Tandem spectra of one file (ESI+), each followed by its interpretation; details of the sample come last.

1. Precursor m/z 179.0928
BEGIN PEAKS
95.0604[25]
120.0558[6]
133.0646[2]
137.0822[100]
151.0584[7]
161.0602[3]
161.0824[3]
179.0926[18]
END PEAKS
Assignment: C8H11N4O+; most likely C8H10N4O as [M+H]+. No structure assigned. Estimated probability 0.90. Retention 3 s.
Assigned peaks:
95.0604: C5H7N2+ (loss of C3H4N2O)
120.0558: C6H6N3+ (loss of C2H5NO)
137.0822: C6H9N4+ (loss of C2H2O)
179.0926: C8H11N4O+ precursor

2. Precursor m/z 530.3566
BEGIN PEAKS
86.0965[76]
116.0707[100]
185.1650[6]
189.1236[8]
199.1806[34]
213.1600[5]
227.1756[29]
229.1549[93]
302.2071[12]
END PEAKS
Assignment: Fragments with one fitting formula: 116.0707 C5H10NO2+, 86.0965 C5H12N+. Candidate ion formulas, none certain: C30H48N3O5+ (100% of fragment height). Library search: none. Retention 55 s.

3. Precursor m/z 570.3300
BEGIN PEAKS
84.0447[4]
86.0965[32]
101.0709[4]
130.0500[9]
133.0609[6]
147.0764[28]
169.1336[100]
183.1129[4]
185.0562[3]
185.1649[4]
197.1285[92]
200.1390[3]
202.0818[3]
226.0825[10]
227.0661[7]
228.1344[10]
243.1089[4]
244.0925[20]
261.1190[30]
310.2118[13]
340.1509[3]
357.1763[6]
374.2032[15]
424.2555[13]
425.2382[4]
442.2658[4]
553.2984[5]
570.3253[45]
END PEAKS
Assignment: Fragments with one fitting formula: 130.0500 C5H8NO3+, 86.0965 C5H12N+. No formula scored well. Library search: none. Retention 79 s.

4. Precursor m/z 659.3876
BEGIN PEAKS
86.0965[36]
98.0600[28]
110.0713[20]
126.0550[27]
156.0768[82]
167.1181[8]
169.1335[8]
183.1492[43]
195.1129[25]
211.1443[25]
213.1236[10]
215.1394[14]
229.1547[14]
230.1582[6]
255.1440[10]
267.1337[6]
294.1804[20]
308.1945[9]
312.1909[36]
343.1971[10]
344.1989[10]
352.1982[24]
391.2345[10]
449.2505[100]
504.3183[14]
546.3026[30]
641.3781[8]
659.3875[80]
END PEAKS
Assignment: C32H51N8O7+; most likely C32H50N8O7 as [M+H]+. No structure assigned. Estimated probability 0.84. Retention 80 s.
Assigned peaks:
86.0965: C5H12N+
98.0600: C5H8NO+
110.0713: C5H8N3+
126.0550: C6H8NO2+
156.0768: C6H10N3O2+
167.1181: C9H15N2O+
169.1335: C9H17N2O+
183.1492: C10H19N2O+
195.1129: C10H15N2O2+
211.1443: C11H19N2O2+
213.1236: C10H17N2O3+
215.1394: C10H19N2O3+
229.1547: C11H21N2O3+
294.1804: C15H24N3O3+
312.1909: C15H26N3O4+
352.1982: C16H26N5O4+
504.3183: C26H42N5O5+
546.3026: C26H40N7O6+
641.3781: C32H49N8O6+ (loss of H2O)
659.3875: C32H51N8O7+ precursor
Candidates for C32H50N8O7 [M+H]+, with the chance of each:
CC(C)CC(N)C(=O)N1CCCC1C(=O)N1CCCC1C(=O)N1CCCC1C(=O)NC(C(=O)NC(Cc1cnc[nH]1)C(=O)O)C(C)C (in silico) (0.08)
CCC(C)C(N)C(=O)N1CCCC1C(=O)N1CCCC1C(=O)N1CCCC1C(=O)NC(C(=O)NC(Cc1cnc[nH]1)C(=O)O)C(C)C (in silico) (0.04)
other (0.88)

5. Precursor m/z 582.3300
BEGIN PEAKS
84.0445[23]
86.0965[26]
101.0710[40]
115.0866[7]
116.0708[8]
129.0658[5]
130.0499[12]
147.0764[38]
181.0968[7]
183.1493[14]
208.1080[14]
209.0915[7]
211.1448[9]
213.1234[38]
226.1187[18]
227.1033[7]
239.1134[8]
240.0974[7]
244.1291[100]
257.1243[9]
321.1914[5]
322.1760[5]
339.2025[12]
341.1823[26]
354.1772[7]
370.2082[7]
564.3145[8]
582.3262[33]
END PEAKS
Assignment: Fragments with one fitting formula: 130.0499 C5H8NO3+, 116.0708 C5H10NO2+, 115.0866 C5H11N2O+, 101.0710 C4H9N2O+, 86.0965 C5H12N+, 84.0445 C4H6NO+. No formula scored well. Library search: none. Retention 89 s.

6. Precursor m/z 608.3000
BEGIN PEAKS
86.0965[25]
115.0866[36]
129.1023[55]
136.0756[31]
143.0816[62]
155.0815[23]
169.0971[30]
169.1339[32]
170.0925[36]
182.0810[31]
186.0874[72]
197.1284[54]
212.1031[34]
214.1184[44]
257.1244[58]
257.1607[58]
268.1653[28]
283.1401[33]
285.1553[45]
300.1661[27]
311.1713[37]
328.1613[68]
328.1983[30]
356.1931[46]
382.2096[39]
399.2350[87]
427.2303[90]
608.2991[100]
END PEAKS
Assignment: Best ion formula, uncertain: C25H43N7NaO9+. This ion alone may not settle the call. Estimated probability 0.61. Retention 95 s.
Assigned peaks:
86.0965: C5H12N+
115.0866: C5H11N2O+
129.1023: C6H13N2O+
136.0756: C8H10NO+
143.0816: C6H11N2O2+
155.0815: C7H11N2O2+
169.0971: C8H13N2O2+
169.1339: C9H17N2O+
170.0925: C7H12N3O2+
182.0810: C9H12NO3+
186.0874: C7H12N3O3+
197.1284: C10H17N2O2+
212.1031: C9H14N3O3+
214.1184: C9H16N3O3+
268.1653: C13H22N3O3+
608.2991: C25H43N7NaO9+ precursor

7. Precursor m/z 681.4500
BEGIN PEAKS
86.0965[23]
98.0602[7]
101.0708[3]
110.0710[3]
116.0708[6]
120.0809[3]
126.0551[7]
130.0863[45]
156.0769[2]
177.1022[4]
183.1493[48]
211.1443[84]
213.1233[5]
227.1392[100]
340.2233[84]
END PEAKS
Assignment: Fragments with one fitting formula: 116.0708 C5H10NO2+, 86.0965 C5H12N+. No formula scored well. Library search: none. Retention 118 s.

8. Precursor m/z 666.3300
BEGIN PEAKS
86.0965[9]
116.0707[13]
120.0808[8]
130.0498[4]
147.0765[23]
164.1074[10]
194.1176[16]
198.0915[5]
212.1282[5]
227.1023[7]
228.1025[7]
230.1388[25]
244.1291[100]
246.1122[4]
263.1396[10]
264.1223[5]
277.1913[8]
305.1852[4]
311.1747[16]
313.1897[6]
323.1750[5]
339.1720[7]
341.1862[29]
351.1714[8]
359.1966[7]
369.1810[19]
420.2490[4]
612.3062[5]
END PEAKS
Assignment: Fragments with one fitting formula: 120.0808 C8H10N+, 116.0707 C5H10NO2+, 86.0965 C5H12N+. No formula scored well. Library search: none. Retention 119 s.

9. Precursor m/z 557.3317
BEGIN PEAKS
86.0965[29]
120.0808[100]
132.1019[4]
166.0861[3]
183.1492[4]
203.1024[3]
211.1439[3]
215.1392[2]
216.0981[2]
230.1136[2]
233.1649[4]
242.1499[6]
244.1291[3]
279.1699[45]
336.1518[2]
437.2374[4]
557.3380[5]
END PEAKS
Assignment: Tentatively H-Ile-Phe, CCC(C)C(N)C(=O)NC(Cc1ccccc1)C(=O)O or a related isomer (C15H22N2O3, [2M+H]+). This ion alone may not settle the call. Estimated probability 0.61. Retention 132 s.
Assigned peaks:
86.0965: C5H12N+
120.0808: C8H10N+
183.1492: C10H19N2O+
242.1499: C11H20N3O3+
279.1699: C15H23N2O3+
437.2374: C21H33N4O6+
557.3380: C30H45N4O6+ precursor

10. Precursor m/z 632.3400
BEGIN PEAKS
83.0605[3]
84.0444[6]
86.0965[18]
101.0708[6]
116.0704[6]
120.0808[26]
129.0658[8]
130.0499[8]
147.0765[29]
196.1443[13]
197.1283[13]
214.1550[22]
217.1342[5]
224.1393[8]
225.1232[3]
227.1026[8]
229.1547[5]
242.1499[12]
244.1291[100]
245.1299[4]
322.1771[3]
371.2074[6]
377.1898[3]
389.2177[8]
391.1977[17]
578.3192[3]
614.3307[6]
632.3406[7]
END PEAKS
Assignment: Best ion formula, uncertain: C30H46N7O8+. This ion alone may not settle the call. Estimated probability 0.85. Retention 135 s.
Assigned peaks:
84.0444: C4H6NO+
86.0965: C5H12N+
101.0708: C4H9N2O+
116.0704: C5H10NO2+
120.0808: C8H10N+
129.0658: C5H9N2O2+
130.0499: C5H8NO3+
147.0765: C5H11N2O3+
196.1443: C10H18N3O+
197.1283: C10H17N2O2+
214.1550: C10H20N3O2+
217.1342: C13H17N2O+
224.1393: C11H18N3O2+
229.1547: C11H21N2O3+
242.1499: C11H20N3O3+
391.1977: C19H27N4O5+
614.3307: C30H44N7O7+ (loss of H2O)
632.3406: C30H46N7O8+ precursor

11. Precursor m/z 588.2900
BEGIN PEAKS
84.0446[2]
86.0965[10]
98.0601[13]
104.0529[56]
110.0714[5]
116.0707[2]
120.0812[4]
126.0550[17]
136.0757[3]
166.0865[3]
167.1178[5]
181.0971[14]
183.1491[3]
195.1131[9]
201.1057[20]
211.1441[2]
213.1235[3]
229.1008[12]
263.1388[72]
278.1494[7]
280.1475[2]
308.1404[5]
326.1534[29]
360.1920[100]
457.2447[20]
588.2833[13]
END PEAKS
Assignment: Best ion formula, uncertain: C26H46N5O6S2+. Estimated probability 0.57. Retention 159 s.
Assigned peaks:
86.0965: C5H12N+
98.0601: C5H8NO+
104.0529: C4H10NS+
110.0714: C5H8N3+
120.0812: C8H10N+
126.0550: C6H8NO2+
167.1178: C9H15N2O+
181.0971: C9H13N2O2+
195.1131: C10H15N2O2+
201.1057: C9H17N2OS+
263.1388: C14H19N2O3+
278.1494: C14H20N3O3+
326.1534: C15H24N3O3S+
588.2833: C26H46N5O6S2+ precursor

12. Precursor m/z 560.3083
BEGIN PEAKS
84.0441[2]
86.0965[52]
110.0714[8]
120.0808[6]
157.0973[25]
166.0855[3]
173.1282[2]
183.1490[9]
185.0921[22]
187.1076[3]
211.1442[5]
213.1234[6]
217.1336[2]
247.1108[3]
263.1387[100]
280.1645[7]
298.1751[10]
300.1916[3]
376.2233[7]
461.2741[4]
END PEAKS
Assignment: Fragments with one fitting formula: 120.0808 C8H10N+, 86.0965 C5H12N+. No formula scored well. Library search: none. Retention 169 s.

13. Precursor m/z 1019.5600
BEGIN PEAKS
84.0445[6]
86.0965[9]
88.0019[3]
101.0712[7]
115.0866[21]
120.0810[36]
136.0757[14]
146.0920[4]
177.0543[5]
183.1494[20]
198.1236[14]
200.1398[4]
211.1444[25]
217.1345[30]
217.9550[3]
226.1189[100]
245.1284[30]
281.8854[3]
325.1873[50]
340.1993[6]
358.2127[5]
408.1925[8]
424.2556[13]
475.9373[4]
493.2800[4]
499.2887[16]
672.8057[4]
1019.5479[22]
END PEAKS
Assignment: Best ion formula, uncertain: C51H75N10O12+. Estimated probability 0.54. Retention 180 s.
Assigned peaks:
84.0445: C4H6NO+
86.0965: C5H12N+
101.0712: C4H9N2O+
115.0866: C5H11N2O+
120.0810: C8H10N+
136.0757: C8H10NO+
177.0543: C10H9O3+
183.1494: C10H19N2O+
198.1236: C9H16N3O2+
200.1398: C9H18N3O2+
211.1444: C11H19N2O2+
217.1345: C13H17N2O+
226.1189: C10H16N3O3+
245.1284: C14H17N2O2+
358.2127: C20H28N3O3+
1019.5479: C51H75N10O12+ precursor

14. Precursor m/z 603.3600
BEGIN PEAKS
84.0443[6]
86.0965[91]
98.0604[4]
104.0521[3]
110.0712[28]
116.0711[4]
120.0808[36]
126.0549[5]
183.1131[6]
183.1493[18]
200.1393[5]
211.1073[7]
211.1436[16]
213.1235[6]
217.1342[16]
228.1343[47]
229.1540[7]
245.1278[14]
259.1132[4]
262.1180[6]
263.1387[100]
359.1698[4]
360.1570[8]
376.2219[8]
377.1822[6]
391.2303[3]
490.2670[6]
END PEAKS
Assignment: Fragments with one fitting formula: 120.0808 C8H10N+, 86.0965 C5H12N+, 84.0443 C4H6NO+. No formula scored well. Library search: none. Retention 186 s.

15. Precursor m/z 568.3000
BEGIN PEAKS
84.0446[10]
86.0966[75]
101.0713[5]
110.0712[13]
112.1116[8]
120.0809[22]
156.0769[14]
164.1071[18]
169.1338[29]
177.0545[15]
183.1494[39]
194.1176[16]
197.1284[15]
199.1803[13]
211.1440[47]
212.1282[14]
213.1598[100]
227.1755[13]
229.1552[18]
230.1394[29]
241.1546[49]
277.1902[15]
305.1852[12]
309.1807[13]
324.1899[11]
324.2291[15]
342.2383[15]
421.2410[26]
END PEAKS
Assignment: Fragments with one fitting formula: 120.0809 C8H10N+, 112.1116 C7H14N+, 101.0713 C4H9N2O+, 86.0966 C5H12N+, 84.0446 C4H6NO+. No formula scored well. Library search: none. Retention 194 s.

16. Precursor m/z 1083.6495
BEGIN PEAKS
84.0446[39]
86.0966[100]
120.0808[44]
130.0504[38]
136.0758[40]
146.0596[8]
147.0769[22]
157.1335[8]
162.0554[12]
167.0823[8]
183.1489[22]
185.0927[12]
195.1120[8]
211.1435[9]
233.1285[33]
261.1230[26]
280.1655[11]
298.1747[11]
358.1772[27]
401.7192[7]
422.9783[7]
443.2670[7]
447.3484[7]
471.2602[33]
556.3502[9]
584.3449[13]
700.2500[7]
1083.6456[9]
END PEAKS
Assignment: Fragments with one fitting formula: 130.0504 C5H8NO3+, 120.0808 C8H10N+, 86.0966 C5H12N+, 84.0446 C4H6NO+. No formula scored well. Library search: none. Retention 202 s.

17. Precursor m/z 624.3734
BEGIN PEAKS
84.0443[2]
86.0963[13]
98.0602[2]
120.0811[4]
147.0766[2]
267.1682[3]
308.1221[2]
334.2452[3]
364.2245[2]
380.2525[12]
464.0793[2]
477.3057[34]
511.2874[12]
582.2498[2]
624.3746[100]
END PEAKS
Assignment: Fragments with one fitting formula: 120.0811 C8H10N+, 86.0963 C5H12N+, 84.0443 C4H6NO+. No formula scored well. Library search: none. Retention 212 s.

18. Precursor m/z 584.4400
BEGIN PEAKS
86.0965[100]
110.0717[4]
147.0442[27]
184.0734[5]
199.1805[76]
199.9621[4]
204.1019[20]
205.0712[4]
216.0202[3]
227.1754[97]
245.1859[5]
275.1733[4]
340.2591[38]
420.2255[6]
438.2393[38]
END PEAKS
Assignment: Tentatively CC(C)CC(N)C(=O)NC(CC(C)C)C(=O)NC(CC(C)C)C(=O)NC(CC(C)C)C(=O)NC(CC(C)C)C(=O)O or a related isomer (C30H57N5O6, [M+H]+). Estimated probability 0.50. Retention 213 s.
Assigned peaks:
86.0965: C5H12N+
110.0717: C5H8N3+
147.0442: C9H7O2+
199.1805: C11H23N2O+
204.1019: C12H14NO2+
227.1754: C12H23N2O2+
245.1859: C12H25N2O3+
340.2591: C18H34N3O3+
Candidates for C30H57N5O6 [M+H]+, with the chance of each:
CC(C)CC(N)C(=O)NC(CC(C)C)C(=O)NC(CC(C)C)C(=O)NC(CC(C)C)C(=O)NC(CC(C)C)C(=O)O (0.24)
other (0.76)

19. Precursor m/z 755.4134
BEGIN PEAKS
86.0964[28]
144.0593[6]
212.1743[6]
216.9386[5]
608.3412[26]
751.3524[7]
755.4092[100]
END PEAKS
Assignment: Best ion formula, uncertain: C40H56N6NaO7+. This ion alone may not settle the call. Estimated probability 0.69. Retention 224 s.
Assigned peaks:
86.0964: C5H12N+
755.4092: C40H56N6NaO7+ precursor

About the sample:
Source: Zea mays
MS platform: Q-Exactive
Study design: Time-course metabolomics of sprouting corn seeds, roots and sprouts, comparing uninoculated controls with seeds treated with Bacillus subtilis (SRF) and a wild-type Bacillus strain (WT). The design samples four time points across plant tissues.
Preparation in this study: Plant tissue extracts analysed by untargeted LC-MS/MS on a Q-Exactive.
Treatment: uninoculated control
Time: time point T2
Material: seed
Study: Corn Time Laps II
Keywords: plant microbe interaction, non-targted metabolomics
